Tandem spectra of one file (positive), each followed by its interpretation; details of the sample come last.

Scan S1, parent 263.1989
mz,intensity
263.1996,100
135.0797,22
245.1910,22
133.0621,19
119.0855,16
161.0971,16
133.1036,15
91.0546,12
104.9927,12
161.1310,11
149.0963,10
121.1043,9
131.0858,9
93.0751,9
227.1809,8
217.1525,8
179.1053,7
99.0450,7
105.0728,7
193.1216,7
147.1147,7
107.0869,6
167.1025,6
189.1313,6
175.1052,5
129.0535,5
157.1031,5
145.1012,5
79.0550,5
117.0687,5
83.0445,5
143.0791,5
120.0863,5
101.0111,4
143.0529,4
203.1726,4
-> Tentative composition C15H28NaO2+. RT 35 s.

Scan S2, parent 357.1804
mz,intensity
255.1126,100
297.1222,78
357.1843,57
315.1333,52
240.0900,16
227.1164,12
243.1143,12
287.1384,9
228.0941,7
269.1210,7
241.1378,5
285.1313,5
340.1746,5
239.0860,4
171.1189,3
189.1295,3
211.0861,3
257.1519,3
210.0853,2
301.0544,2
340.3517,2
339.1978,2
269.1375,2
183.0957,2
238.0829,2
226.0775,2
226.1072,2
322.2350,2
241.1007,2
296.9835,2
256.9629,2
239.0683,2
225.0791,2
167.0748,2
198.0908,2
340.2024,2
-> Losses from the precursor: C3H6 to 315.1333. Formula candidates: C20H25N2O4+ 0.31. RT 35 s.

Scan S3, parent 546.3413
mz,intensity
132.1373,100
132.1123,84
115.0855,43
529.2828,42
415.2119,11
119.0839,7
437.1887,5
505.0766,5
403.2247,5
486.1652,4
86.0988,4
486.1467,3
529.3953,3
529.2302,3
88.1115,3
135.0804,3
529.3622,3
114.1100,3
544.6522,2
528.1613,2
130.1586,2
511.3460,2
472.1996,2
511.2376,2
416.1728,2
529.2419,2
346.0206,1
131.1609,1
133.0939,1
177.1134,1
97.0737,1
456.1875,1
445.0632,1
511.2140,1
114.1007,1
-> Small ions: 132.1373 C7H18NO+, 132.1123 C5H14N3O+, 115.0855 C5H11N2O+. RT 37 s.

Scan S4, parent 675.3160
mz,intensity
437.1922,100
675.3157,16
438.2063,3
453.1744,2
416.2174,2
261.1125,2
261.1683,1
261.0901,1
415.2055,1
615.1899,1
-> Formula candidates: C37H48NaO10+ 0.09. RT 37 s.

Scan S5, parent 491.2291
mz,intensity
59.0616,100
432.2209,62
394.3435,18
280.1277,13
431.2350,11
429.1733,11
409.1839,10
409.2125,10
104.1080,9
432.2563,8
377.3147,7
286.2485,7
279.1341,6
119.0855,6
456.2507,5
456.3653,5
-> Small ions: 119.0855 C9H11+, 104.1080 C5H14NO+. RT 62 s.

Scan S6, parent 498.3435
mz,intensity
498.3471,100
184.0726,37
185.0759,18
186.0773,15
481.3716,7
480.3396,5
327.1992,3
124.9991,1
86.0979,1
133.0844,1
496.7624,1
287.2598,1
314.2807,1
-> Tentative composition C24H51NO7P+. What was isolated is the M+2 isotope of that ion. RT 86 s.

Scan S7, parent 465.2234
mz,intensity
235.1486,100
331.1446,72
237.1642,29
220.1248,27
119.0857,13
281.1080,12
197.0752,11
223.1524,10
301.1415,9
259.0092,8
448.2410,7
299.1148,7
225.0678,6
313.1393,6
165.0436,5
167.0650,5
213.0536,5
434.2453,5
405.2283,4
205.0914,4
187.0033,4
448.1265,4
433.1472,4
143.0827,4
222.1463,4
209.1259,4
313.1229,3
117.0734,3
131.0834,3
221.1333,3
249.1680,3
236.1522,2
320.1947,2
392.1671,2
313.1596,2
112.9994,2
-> Small ions: 119.0857 C9H11+. Formula candidates: C23H33N2O8+ 0.14. RT 116 s.

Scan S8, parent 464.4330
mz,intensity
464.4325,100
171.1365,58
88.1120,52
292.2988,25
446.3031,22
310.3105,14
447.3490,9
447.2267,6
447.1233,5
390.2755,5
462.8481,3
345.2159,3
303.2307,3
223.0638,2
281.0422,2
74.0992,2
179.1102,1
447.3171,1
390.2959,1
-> Small ions: 88.1120 C5H14N+. RT 129 s.

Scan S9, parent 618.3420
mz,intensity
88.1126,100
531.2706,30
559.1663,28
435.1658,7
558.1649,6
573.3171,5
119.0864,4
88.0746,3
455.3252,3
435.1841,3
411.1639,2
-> Small ions: 88.1126 C5H14N+. Formula candidates: C30H53NO10P+ 0.15. RT 183 s.

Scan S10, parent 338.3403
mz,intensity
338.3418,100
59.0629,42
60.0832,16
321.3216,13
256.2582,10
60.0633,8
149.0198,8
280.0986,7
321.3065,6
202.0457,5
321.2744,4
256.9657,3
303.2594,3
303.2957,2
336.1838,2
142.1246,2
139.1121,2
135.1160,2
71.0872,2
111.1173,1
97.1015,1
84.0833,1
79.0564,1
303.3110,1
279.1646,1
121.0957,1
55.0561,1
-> Tentative composition C22H44NO+. A better scan would help confirm this. RT 189 s.

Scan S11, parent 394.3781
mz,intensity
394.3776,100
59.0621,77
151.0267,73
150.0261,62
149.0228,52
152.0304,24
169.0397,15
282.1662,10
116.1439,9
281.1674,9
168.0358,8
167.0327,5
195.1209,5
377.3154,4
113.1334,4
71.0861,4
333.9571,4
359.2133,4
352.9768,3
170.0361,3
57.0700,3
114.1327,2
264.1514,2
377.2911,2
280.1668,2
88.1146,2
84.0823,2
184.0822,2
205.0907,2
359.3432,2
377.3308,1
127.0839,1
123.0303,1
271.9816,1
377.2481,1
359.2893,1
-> Small ions: 116.1439 C7H18N+, 113.1334 C8H17+, 71.0861 C5H11+. RT 233 s.

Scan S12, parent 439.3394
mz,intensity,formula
439.3400,100,C26H47O5+ (precursor)
351.3261,42,C23H43O2+ (C3H4O3 lost)
333.3144,26,C23H41O+
361.3138,14,
315.3090,11,
395.3556,9,
421.3377,9,
379.1337,7,
398.3013,7,
379.3294,6,
127.0738,6,
343.3021,5,
317.3232,4,
335.3329,3,
377.3482,3,
163.1449,3,
191.1757,3,
128.9502,3,
165.0869,3,
217.1972,3,
111.1168,3,C8H15+
121.1018,3,C9H13+
177.1662,3,
151.0757,2,C9H11O2+
193.1535,2,
231.2077,2,
165.1704,2,
377.3387,2,C25H45O2+ (CH2O3 lost)
179.1757,2,
135.1226,2,
59.0607,2,
397.2810,2,
245.2253,2,
69.0725,2,
240.1506,2,
315.2900,2,
-> Tentative composition C26H47O5+. A better scan would help confirm this. Estimated probability 0.59. RT 243 s.
Structure candidates for C26H46O5 [M+H]+, most likely first: CCCCCCCCCCCCCCCCCC=C1CC(CO)(COC(C)=O)OC1=O 30% | other 70%

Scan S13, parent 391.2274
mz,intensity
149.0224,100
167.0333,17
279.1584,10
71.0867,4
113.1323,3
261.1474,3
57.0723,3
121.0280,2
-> Formula candidates: C19H36O6P+ 0.17. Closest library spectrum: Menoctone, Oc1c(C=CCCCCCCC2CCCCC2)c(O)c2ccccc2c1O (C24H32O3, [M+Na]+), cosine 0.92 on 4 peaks; too weak to name it. RT 255 s.

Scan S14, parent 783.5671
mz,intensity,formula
783.5782,100,
308.2940,43,C20H38NO+
766.5398,42,C43H77NO8P+ (NH3 lost)
413.2685,27,
361.2776,18,
748.5319,7,C43H75NO7P+ (H2O + NH3 lost)
393.2990,4,
464.2948,4,C26H43NO4P+
184.0685,4,
698.5319,3,
748.5642,2,
464.2642,2,
184.0851,2,
282.2696,1,
698.5033,1,
339.3006,1,
185.0813,1,
393.3426,1,
765.5540,1,
742.4753,1,
326.3047,1,
721.4966,1,
721.5383,1,
639.4526,1,
282.2818,1,
616.1873,1,
197.1271,1,
387.3098,1,
59.0632,1,
-> Tentative composition C43H80N2O8P+. Estimated probability 0.64. RT 310 s.
Structure candidates for C43H76NO8P [M+NH4]+, most likely first: CCCCCC=CCC=CCC=CCC=CCCCC(=O)OCC(O)COP(=O)(O)OCCNC(=O)CCCCCCCC=CCCCCCCCC 30% | other 70%

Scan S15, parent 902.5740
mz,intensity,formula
625.5192,100,
902.5744,26,C47H85NO13P+ (precursor)
885.5513,21,C47H82O13P+ (NH3 lost)
339.2893,5,C21H39O3+
-> Ion C47H85NO13P+, likely [M+NH4]+ of C47H81O13P; structure open. Likely class: Glycerophospholipids. Estimated probability 0.82. RT 330 s.

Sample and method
Organism or sample type: Mus musculus
Strain: C57BL/6
Time: 24 weeks of age
Treatment: control diet
Material: plasma
Project: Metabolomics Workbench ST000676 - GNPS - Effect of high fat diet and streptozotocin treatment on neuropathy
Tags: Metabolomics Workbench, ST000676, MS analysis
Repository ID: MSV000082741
